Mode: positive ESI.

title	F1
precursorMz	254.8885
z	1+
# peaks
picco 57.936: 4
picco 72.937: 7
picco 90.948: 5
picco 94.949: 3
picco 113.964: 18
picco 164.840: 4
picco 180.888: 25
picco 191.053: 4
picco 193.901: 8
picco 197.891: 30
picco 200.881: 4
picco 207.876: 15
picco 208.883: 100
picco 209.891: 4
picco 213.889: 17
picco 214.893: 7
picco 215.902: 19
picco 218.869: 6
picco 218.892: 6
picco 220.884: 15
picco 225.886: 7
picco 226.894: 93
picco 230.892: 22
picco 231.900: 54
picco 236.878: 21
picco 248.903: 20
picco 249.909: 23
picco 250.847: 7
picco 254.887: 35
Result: Likely inorganic or metal-containing ion. Elutes at 12.2 min.

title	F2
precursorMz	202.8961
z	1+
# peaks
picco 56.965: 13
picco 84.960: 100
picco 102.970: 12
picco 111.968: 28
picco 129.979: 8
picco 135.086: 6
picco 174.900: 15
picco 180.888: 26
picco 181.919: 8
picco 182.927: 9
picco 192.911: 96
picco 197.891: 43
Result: Likely inorganic or metal-containing ion. Elutes at 12.1 min.

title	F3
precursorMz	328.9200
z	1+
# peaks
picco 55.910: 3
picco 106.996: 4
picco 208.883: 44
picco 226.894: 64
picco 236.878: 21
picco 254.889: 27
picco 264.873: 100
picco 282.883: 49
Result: Likely inorganic or metal-containing ion. Elutes at 12.1 min.

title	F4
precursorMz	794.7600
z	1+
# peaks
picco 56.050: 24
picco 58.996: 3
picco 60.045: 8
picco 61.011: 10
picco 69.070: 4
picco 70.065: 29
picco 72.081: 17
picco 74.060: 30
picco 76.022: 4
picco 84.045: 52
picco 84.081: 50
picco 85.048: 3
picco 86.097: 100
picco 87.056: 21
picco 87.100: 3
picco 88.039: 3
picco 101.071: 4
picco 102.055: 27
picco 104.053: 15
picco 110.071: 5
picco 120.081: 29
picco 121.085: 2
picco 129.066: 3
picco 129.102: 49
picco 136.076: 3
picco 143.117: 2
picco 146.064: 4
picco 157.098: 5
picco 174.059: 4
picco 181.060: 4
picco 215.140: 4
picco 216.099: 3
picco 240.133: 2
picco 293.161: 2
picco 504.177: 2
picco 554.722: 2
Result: Fragments with one fitting formula: 129.102 C6H13N2O+, 120.081 C8H10N+, 102.055 C4H8NO2+, 87.056 C3H7N2O+, 86.097 C5H12N+, 84.081 C5H10N+, 84.045 C4H6NO+, 74.060 C3H8NO+, 72.081 C4H10N+, 70.065 C4H8N+, 60.045 C2H6NO+, 56.050 C3H6N+. Elutes at 12.0 min.

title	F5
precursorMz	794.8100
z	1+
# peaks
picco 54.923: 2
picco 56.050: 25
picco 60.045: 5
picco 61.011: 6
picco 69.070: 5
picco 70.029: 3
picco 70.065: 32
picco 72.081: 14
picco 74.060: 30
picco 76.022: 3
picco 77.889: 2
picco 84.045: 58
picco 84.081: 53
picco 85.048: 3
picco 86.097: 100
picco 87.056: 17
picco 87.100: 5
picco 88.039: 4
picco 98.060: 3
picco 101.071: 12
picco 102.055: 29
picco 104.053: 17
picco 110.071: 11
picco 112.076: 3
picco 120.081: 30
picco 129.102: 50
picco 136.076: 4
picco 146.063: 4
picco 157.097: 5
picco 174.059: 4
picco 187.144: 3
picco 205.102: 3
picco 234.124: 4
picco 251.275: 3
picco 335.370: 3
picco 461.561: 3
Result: Fragments with one fitting formula: 129.102 C6H13N2O+, 120.081 C8H10N+, 110.071 C5H8N3+, 102.055 C4H8NO2+, 101.071 C4H9N2O+, 87.056 C3H7N2O+, 86.097 C5H12N+, 84.081 C5H10N+, 84.045 C4H6NO+, 74.060 C3H8NO+, 72.081 C4H10N+, 70.065 C4H8N+, 69.070 C5H9+, 60.045 C2H6NO+, 56.050 C3H6N+. Elutes at 12.1 min.

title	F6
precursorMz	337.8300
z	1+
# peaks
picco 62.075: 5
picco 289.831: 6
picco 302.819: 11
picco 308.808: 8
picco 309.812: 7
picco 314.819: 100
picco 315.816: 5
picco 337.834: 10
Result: Likely inorganic or metal-containing ion. A better scan would help confirm this. Elutes at 12.2 min.

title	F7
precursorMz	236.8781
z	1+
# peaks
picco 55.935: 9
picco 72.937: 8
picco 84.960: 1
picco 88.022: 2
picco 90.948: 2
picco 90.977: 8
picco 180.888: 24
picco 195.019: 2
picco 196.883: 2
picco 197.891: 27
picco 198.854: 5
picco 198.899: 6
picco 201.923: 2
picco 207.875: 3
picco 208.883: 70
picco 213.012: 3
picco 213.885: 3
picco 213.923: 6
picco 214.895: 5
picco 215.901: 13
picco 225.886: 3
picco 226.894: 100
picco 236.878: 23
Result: Likely inorganic or metal-containing ion. Elutes at 12.1 min.

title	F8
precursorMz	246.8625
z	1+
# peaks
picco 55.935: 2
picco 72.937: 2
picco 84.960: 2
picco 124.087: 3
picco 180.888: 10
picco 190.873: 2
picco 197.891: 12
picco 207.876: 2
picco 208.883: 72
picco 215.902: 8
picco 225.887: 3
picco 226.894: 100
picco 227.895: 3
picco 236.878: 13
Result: Likely inorganic or metal-containing ion. Elutes at 12.0 min.

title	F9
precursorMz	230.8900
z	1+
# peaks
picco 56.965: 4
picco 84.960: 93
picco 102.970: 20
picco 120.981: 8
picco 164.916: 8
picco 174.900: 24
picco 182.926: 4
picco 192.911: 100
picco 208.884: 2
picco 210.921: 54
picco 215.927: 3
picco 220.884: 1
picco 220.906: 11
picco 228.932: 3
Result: Likely inorganic or metal-containing ion. Elutes at 12.0 min.

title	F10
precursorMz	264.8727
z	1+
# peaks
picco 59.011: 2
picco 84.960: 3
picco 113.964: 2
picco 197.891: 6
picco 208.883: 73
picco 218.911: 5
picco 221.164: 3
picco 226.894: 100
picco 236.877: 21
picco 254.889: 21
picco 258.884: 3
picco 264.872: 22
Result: Likely inorganic or metal-containing ion. Elutes at 12.0 min.

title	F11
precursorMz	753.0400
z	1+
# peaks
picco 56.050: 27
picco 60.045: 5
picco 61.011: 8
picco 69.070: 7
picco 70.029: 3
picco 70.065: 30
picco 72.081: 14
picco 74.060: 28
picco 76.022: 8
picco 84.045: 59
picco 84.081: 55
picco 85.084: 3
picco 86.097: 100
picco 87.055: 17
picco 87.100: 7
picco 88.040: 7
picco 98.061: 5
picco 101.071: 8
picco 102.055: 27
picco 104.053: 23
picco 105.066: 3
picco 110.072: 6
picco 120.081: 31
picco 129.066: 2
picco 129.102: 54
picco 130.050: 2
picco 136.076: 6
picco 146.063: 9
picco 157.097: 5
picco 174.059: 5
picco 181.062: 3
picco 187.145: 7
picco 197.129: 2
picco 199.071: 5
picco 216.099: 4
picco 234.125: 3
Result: Fragments with one fitting formula: 136.076 C8H10NO+, 129.102 C6H13N2O+, 120.081 C8H10N+, 110.072 C5H8N3+, 102.055 C4H8NO2+, 101.071 C4H9N2O+, 88.040 C3H6NO2+, 87.055 C3H7N2O+, 86.097 C5H12N+, 84.081 C5H10N+, 84.045 C4H6NO+, 74.060 C3H8NO+, 72.081 C4H10N+, 70.065 C4H8N+, 69.070 C5H9+, 56.050 C3H6N+. Elutes at 12.0 min.

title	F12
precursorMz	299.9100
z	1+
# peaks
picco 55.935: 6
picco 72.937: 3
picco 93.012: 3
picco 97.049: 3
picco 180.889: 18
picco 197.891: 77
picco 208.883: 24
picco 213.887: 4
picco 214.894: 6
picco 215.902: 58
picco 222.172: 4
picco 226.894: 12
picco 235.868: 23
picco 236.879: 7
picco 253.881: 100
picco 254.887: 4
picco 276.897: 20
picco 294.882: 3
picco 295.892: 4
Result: Likely inorganic or metal-containing ion. Elutes at 12.1 min.

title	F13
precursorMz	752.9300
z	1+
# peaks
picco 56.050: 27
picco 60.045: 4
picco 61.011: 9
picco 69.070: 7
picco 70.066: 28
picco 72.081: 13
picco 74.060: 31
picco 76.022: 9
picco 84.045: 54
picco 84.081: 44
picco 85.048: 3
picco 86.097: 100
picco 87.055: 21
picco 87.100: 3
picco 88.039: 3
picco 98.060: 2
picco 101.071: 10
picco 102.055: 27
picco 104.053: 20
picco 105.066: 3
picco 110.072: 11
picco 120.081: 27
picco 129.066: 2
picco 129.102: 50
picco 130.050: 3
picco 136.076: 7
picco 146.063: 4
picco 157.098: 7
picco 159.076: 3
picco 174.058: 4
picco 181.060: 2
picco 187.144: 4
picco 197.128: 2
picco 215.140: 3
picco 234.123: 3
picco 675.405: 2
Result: Fragments with one fitting formula: 157.098 C7H13N2O2+, 136.076 C8H10NO+, 129.102 C6H13N2O+, 120.081 C8H10N+, 110.072 C5H8N3+, 102.055 C4H8NO2+, 101.071 C4H9N2O+, 87.055 C3H7N2O+, 86.097 C5H12N+, 84.081 C5H10N+, 84.045 C4H6NO+, 74.060 C3H8NO+, 72.081 C4H10N+, 70.066 C4H8N+, 69.070 C5H9+, 56.050 C3H6N+. Elutes at 12.0 min.

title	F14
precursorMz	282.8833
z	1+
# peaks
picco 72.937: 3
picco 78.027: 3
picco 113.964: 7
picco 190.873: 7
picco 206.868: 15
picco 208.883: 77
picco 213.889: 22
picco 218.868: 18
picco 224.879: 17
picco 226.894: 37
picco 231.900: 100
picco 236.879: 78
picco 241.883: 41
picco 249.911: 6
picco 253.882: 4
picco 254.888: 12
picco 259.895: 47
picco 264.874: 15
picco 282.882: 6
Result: Likely inorganic or metal-containing ion. Elutes at 12.1 min.

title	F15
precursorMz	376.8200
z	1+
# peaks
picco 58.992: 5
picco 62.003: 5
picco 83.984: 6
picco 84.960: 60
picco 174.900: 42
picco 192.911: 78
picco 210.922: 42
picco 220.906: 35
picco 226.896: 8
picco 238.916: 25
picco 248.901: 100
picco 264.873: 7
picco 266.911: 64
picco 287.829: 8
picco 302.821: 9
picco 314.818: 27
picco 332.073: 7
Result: Likely inorganic or metal-containing ion. Elutes at 12.1 min.

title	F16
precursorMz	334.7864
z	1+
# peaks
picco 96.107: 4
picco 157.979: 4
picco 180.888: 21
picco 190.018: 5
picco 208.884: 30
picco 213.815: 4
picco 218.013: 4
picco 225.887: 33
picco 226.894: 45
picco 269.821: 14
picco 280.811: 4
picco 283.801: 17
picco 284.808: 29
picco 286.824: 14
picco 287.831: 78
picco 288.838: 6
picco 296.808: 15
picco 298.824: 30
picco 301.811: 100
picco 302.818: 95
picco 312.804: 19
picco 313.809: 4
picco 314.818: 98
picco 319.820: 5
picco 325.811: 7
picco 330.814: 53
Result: Likely inorganic or metal-containing ion. Elutes at 12.2 min.

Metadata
Species: Mus musculus
Mass spectrometer: Q Exactive
Study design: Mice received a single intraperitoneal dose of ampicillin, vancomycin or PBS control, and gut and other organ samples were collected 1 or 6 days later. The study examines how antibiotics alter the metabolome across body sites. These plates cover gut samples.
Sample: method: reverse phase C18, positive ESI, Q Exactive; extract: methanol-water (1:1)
Dataset: ABX 3D Mouse Plates 1-16
